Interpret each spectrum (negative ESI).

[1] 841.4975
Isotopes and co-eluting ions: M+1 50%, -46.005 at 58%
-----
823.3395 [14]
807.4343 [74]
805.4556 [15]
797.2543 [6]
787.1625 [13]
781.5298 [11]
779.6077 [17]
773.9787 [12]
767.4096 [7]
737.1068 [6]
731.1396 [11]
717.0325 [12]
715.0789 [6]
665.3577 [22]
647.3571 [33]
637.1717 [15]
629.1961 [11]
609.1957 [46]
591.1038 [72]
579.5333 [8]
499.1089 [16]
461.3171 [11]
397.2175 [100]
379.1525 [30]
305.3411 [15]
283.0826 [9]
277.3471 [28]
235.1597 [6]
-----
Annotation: Tentative composition C44H73O15-. Another ion of the same compound would help confirm this. Much of the strong signal is not assigned to this ion. tR 5130 s. Collision energy 35.

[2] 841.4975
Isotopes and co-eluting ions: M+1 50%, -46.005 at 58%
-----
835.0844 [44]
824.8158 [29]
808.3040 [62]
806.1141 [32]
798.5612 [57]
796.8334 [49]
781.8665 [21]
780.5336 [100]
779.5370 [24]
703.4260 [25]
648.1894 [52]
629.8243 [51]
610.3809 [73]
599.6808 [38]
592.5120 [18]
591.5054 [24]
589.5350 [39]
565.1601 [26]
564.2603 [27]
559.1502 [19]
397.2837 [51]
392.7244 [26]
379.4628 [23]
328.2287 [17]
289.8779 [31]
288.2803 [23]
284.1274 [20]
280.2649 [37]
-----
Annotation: Tentative composition C44H73O15-. Another ion of the same compound would help confirm this. Much of the strong signal is not assigned to this ion. tR 5131 s. Collision energy 35.

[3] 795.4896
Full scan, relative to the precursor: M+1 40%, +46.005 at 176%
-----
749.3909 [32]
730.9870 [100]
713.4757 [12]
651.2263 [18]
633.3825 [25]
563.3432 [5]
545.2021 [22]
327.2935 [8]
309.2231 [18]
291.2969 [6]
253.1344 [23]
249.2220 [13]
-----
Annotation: Tentative composition C43H71O13-. This scan alone may not settle the call. Much of the strong signal is not assigned to this ion. tR 5134 s. Collision energy 35.

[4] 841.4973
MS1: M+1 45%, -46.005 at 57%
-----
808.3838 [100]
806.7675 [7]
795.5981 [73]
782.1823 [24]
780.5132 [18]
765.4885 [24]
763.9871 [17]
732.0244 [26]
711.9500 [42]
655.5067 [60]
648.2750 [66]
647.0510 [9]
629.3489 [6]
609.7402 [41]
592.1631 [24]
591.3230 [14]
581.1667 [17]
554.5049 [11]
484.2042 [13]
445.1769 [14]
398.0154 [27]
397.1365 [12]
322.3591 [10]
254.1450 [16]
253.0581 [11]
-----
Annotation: Tentative composition C44H73O15-. Another ion of the same compound would help confirm this. Much of the strong signal is not assigned to this ion. tR 5135 s. Collision energy 35.

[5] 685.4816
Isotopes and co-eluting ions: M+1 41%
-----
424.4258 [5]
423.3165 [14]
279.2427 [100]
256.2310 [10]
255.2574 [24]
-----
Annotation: Tentative composition C38H70O8P-. Another ion of the same compound would help confirm this. Much of the strong signal is not assigned to this ion. tR 5135 s. Collision energy 35.

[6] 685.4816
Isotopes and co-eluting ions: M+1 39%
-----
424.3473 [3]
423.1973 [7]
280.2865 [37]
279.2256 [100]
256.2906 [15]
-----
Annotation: Tentatively CCCCCC=CCC=CCCCCCCCC(=O)OC(COC(=O)CCCCCCCCCCCCCCC)COP(=O)(O)OC or a related isomer (C38H71O8P, [M-H]-). This scan alone may not settle the call. Estimated probability 0.69. tR 5139 s. Collision energy 35.

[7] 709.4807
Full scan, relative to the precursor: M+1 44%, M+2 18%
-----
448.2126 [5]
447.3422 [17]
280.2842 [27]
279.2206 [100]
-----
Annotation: Tentative composition C40H70O8P-. This scan alone may not settle the call. Much of the strong signal is not assigned to this ion. tR 5147 s. Collision energy 35.

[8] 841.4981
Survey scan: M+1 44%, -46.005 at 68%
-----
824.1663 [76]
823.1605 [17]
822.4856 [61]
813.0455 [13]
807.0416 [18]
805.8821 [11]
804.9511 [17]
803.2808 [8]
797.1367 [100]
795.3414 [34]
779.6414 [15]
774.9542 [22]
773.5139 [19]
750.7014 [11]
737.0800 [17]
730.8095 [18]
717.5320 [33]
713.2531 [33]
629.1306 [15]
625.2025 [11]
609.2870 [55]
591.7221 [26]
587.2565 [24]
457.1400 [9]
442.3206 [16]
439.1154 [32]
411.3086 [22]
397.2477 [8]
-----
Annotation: Tentative composition C44H73O15-. Another ion of the same compound would help confirm this. Much of the strong signal is not assigned to this ion. tR 5151 s. Collision energy 35.

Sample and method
Listed for the study as a whole: Petroselinum crispum, blank sample
Acquired on: LTQ-FT (Thermo Fisher Scientific)
Run details: organism: Petroselinum crispum; tissue: shoot; treatment: greenhouse grown, 15N labeled; cultivar: Paramount
Title: LC-MS analysis of parsley
Accession: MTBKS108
